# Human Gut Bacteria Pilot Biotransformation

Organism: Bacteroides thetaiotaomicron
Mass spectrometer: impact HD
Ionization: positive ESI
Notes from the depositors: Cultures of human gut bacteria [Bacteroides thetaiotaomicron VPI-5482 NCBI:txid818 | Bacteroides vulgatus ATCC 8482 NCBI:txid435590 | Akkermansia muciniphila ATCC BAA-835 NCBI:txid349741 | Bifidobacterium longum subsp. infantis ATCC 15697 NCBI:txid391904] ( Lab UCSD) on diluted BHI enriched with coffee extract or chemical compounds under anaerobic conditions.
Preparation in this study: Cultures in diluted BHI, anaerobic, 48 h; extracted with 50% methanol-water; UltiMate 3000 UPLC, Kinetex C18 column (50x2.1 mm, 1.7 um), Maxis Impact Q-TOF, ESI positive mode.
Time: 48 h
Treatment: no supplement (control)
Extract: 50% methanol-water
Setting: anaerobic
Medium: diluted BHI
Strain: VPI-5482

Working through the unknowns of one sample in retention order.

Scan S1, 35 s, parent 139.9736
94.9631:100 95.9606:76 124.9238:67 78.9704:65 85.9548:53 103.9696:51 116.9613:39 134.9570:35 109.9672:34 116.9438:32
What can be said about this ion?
Reads as inorganic or metal-containing ion. Estimated probability 0.80.

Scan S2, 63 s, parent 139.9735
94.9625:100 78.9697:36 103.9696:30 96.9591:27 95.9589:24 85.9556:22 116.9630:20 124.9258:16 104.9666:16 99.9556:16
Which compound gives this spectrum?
Reads as inorganic or metal-containing ion. Estimated probability 0.80.

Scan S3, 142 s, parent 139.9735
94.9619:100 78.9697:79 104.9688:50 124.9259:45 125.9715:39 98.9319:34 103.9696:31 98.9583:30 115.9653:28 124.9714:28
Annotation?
Reads as inorganic or metal-containing ion. Estimated probability 0.80.

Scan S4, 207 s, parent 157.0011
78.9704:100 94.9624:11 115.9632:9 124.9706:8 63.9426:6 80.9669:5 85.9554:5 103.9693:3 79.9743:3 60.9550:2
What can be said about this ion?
Reads as inorganic or metal-containing ion. Estimated probability 0.80.

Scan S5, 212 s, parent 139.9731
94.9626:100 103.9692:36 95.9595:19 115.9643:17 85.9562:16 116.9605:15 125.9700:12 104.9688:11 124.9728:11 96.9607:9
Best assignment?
Reads as inorganic or metal-containing ion. Estimated probability 0.80.

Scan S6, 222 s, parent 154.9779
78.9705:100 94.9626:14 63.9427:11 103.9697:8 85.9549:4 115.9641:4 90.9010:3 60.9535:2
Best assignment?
Reads as inorganic or metal-containing ion. Estimated probability 0.80.

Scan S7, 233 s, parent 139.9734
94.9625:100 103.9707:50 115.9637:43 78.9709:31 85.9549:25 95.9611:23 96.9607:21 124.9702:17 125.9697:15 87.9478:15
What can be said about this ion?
Reads as inorganic or metal-containing ion. Estimated probability 0.80.

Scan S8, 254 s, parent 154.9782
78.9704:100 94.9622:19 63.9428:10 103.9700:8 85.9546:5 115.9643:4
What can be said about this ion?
Reads as inorganic or metal-containing ion. Estimated probability 0.80.

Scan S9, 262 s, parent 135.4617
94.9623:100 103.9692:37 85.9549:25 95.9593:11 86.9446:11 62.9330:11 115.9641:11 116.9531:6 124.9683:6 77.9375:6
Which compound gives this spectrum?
Reads as inorganic or metal-containing ion. Estimated probability 0.80.

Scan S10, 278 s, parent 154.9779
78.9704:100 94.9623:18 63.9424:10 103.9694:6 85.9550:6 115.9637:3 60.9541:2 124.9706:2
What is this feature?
Reads as inorganic or metal-containing ion. Estimated probability 0.80.

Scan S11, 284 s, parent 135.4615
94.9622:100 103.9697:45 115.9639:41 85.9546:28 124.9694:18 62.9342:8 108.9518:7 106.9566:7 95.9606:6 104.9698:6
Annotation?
Reads as inorganic or metal-containing ion. Estimated probability 0.80.

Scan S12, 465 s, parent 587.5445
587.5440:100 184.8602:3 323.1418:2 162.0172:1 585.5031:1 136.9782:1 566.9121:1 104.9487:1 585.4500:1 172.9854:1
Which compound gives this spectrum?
Reads as inorganic or metal-containing ion. This scan alone may not settle the call. Estimated probability 0.72.

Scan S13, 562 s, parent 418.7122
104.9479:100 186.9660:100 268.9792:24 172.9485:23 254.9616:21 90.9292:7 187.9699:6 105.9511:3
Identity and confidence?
Reads as inorganic or metal-containing ion. Estimated probability 0.65.

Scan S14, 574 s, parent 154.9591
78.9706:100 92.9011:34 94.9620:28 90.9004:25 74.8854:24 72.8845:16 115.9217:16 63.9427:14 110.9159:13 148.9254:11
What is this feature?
Reads as inorganic or metal-containing ion. Estimated probability 0.80.

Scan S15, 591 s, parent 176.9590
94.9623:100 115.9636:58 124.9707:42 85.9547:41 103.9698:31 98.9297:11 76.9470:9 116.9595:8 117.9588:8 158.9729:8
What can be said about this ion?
Reads as inorganic or metal-containing ion. Estimated probability 0.80.

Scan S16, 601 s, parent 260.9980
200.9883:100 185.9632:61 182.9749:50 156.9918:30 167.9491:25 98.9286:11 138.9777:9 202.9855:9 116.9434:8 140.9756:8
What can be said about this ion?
Reads as inorganic or metal-containing ion. Estimated probability 0.80.

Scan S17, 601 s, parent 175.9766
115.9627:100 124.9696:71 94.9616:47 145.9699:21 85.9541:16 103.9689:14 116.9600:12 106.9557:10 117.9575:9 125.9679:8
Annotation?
Reads as inorganic or metal-containing ion. Estimated probability 0.80.
